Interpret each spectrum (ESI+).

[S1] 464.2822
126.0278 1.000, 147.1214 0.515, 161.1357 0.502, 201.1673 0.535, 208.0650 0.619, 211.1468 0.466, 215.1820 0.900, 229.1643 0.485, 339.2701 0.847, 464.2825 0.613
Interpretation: The ion is C26H42NO4S+. (p = 0.92). Elutes at 263 s.
Fragment ions: m/z 147.1214 C8H19S+; m/z 161.1357 C9H21S+; m/z 201.1673 C12H25S+; m/z 208.0650 C7H14NO4S+; m/z 211.1468 C16H19+; m/z 215.1820 C13H27S+; m/z 464.2825 precursor

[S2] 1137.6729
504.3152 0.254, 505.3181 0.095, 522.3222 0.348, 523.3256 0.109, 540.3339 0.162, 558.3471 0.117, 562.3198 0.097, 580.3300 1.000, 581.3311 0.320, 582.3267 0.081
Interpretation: Tentative composition C58H102N2NaO14S2+. Much of the strong signal is not assigned to this ion. Elutes at 280 s.

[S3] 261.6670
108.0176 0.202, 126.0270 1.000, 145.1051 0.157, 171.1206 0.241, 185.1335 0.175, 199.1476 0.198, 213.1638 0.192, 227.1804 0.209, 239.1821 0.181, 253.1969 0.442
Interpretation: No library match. No formula scored well. Elutes at 282 s.

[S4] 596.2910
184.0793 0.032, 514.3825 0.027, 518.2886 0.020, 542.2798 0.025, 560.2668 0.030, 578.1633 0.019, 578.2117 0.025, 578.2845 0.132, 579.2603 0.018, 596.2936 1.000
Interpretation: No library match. No formula scored well. Mass differences fit H2O to 578.2845, 2 H2O to 560.2668. Elutes at 288 s.

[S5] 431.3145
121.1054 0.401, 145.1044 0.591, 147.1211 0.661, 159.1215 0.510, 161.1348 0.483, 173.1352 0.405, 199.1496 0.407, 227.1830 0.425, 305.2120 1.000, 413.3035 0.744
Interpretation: The ion is C27H43O4+. Much of the strong signal is not assigned to this ion. Elutes at 292 s.

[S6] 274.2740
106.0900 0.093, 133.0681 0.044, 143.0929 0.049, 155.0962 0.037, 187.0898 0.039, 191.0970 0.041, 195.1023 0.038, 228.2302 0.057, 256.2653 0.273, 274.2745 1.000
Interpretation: Tentative composition C16H36NO2+. Elutes at 296 s.

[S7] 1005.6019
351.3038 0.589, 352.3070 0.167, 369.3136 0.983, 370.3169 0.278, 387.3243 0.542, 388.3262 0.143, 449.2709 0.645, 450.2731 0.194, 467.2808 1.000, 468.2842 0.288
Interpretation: Likely formula C26H46O7S ([2M+H]+, ion C52H93O14S2+). Another ion of the same compound would help confirm this. (p = 0.79). Elutes at 301 s.
Fragment ions: m/z 351.3038 C26H39+; m/z 369.3136 C26H41O+; m/z 387.3243 C26H43O2+

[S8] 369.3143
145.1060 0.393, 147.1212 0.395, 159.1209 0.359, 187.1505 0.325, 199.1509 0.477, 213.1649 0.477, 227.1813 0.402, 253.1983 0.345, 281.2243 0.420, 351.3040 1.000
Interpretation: Tentative composition C26H41O+. Possibly formed in the source. Much of the strong signal is not assigned to this ion. Elutes at 301 s.

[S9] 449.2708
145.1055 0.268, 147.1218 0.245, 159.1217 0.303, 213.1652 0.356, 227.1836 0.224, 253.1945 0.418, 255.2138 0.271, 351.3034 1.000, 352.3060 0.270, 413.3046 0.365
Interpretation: Tentative composition C26H41O4S+. (p = 0.50). Elutes at 302 s.
Fragment ions: m/z 145.1055 C8H17S+; m/z 227.1836 C14H27S+; m/z 253.1945 C19H25+ (loss of C7H16O4S); m/z 255.2138 C16H31S+ (loss of C10H10O4); m/z 351.3034 C26H39+ (loss of H2O4S)

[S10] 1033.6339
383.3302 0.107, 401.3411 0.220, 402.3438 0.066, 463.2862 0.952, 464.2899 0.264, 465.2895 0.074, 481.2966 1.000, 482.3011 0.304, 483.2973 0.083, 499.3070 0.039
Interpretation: Tentative composition C54H97O14S2+. Class: Steroids and steroid derivatives. (p = 0.83). Elutes at 307 s.

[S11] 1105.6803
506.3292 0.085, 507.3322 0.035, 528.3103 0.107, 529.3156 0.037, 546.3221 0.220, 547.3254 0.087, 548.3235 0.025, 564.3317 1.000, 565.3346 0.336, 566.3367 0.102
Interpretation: Tentative composition C58H102N2NaO12S2+. Much of the strong signal is not assigned to this ion. Elutes at 314 s.

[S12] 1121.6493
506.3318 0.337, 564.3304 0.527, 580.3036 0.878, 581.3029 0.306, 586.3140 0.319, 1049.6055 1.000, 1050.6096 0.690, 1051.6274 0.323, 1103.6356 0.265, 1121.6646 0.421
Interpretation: Tentative composition C58H102KN2O12S2+. Another ion of the same compound would help confirm this. Elutes at 321 s.

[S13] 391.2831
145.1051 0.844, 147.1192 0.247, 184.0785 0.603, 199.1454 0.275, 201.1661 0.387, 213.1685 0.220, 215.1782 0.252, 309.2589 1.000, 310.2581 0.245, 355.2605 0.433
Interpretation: The ion is C24H39O4+. Much of the strong signal is not assigned to this ion. Elutes at 323 s.

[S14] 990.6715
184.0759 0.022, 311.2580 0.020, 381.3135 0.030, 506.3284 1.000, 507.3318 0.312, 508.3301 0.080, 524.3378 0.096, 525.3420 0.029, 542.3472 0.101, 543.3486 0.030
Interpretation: Tentative composition C56H93N3NaO10+. Another ion of the same compound would help confirm this. (p = 0.59). Elutes at 325 s.

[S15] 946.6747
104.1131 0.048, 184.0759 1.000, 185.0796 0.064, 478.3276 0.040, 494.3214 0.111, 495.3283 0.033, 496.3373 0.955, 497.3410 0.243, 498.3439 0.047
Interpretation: Tentative composition C51H97NO12P+. (p = 0.63). Elutes at 350 s.

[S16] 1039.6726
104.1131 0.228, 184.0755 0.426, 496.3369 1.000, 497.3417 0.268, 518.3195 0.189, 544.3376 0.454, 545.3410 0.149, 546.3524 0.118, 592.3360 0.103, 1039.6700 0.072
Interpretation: Likely the lipid LPC 18:2 (C26H50NO7P, [2M+H]+). Another ion of the same compound would help confirm this. (p = 0.76). Elutes at 353 s.

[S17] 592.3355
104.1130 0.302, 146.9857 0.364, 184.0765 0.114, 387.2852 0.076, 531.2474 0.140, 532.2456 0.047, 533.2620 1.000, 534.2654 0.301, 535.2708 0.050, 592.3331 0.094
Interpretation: A weak lead: LPC 22:5, C30H52NO7P, [M+Na]+. (p = 0.52). Elutes at 355 s.
Fragment ions: m/z 533.2620 C27H43NaO7P+ (loss of C3H9N); m/z 592.3331 precursor

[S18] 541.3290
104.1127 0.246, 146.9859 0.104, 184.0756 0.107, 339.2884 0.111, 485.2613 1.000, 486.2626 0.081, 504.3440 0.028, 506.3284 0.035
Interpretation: Tentative composition C24H50N2O9P+. Another ion of the same compound would help confirm this. (p = 0.54). Elutes at 364 s.
Fragment ions: m/z 339.2884 C21H39O3+; m/z 485.2613 C20H42N2O9P+ (loss of C4H8)

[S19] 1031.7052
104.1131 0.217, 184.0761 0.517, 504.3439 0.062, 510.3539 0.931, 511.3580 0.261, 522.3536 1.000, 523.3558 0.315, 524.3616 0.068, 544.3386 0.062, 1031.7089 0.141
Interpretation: Tentative composition C49H106N2NaO14P2+. Another ion of the same compound would help confirm this. Elutes at 365 s.

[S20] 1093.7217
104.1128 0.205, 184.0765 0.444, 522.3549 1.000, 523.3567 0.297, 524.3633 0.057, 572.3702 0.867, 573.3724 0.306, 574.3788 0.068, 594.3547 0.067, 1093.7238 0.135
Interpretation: The ion is C54H108N2NaO14P2+. Another ion of the same compound would help confirm this. Much of the strong signal is not assigned to this ion. Elutes at 368 s.

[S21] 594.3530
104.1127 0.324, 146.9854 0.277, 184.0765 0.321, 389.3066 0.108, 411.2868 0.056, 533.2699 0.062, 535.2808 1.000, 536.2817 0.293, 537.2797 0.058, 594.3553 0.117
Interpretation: A weak lead: LPC 22:4, C30H54NO7P, [M+Na]+. (p = 0.51). Elutes at 368 s.
Fragment ions: m/z 146.9854 C4H4O4P+; m/z 389.3066 C25H41O3+; m/z 535.2808 C27H45NaO7P+ (loss of C3H9N); m/z 594.3553 precursor

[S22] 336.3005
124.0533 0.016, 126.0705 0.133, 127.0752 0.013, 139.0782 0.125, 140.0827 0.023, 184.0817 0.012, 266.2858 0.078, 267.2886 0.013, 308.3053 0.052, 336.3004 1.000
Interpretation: Tentative composition C20H38N3O+. A better scan would help confirm this. Elutes at 369 s.

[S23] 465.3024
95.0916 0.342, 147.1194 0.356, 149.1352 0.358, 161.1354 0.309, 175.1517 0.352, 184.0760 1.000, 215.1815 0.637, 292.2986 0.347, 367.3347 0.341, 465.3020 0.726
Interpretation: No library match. No formula scored well. Elutes at 370 s.

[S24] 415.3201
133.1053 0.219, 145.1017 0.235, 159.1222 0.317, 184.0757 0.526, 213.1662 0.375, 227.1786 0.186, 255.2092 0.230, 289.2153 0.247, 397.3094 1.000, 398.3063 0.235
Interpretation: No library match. No formula scored well. Mass differences fit H2O to 397.3094. Low-mass fragments fit 145.1017 C11H13+. Elutes at 374 s.

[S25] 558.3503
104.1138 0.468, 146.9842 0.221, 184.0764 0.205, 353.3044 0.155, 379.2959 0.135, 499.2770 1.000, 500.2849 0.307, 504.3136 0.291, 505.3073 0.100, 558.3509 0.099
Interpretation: A weak lead: PC O-19:1, C27H54NO7P, [M+Na]+. (p = 0.59). Elutes at 375 s.
Fragment ions: m/z 146.9842 C4H4O4P+; m/z 499.2770 C24H45NaO7P+ (loss of C3H9N); m/z 558.3509 precursor

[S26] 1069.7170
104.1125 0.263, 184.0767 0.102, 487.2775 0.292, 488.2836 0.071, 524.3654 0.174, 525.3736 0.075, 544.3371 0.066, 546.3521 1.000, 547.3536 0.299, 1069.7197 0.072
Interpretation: The ion is C52H108N2NaO14P2+. Much of the strong signal is not assigned to this ion. Elutes at 385 s.

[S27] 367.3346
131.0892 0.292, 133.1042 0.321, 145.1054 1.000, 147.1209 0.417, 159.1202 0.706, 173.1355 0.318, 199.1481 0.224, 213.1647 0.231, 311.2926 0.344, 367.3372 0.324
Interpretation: The ion is C27H43+. Much of the strong signal is not assigned to this ion. Elutes at 393 s.

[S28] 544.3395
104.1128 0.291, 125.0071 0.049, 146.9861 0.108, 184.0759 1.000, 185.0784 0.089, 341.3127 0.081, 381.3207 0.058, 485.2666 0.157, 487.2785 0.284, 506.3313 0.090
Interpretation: Likely the lipid LPC 20:4 (C28H50NO7P, [M+H]+). (p = 0.78). Elutes at 397 s.
Fragment ions: m/z 485.2666 C25H42O7P+ (loss of C3H9N); m/z 487.2785 C25H44O7P+ (loss of C3H7N)

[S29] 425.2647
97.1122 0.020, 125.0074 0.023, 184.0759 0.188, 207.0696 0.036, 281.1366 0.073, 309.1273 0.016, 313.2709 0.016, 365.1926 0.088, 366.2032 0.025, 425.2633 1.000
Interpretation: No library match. Ranked ion formulas (unconfirmed): C22H37N2O6+ (score 0.12, explains 67%). Elutes at 408 s.

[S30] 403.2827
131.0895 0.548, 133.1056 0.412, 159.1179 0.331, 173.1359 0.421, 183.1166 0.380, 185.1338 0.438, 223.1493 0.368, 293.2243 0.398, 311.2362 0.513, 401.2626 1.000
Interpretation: Tentative composition C25H39O4+. Much of the strong signal is not assigned to this ion. Elutes at 409 s.

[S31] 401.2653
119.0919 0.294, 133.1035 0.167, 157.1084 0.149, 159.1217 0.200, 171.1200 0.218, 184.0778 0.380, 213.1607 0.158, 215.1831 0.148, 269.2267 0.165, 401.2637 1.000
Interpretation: Tentative composition C23H38NaO4+. A better scan would help confirm this. Much of the strong signal is not assigned to this ion. Elutes at 411 s.

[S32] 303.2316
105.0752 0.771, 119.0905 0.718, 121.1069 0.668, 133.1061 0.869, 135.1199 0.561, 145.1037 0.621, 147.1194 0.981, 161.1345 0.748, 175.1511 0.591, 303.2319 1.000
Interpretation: The ion is C20H31O2+. Much of the strong signal is not assigned to this ion. Elutes at 414 s.

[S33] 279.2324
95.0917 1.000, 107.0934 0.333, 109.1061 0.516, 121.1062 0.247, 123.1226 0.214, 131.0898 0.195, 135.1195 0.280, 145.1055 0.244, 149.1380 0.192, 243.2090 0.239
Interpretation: The ion is C18H31O2+. A better scan would help confirm this. Much of the strong signal is not assigned to this ion. Elutes at 416 s.

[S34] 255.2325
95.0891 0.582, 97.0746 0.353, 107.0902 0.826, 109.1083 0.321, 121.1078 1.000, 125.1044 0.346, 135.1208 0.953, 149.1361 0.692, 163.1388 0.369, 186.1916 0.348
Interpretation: Tentative composition C16H31O2+. A better scan would help confirm this. Much of the strong signal is not assigned to this ion. Elutes at 424 s.

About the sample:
Source given for the study: animalia
Mass spectrometer: maXis
Preparation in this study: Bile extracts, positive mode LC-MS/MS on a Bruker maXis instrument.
Method: positive mode LC-MS/MS, maXis
Material: bile
Study: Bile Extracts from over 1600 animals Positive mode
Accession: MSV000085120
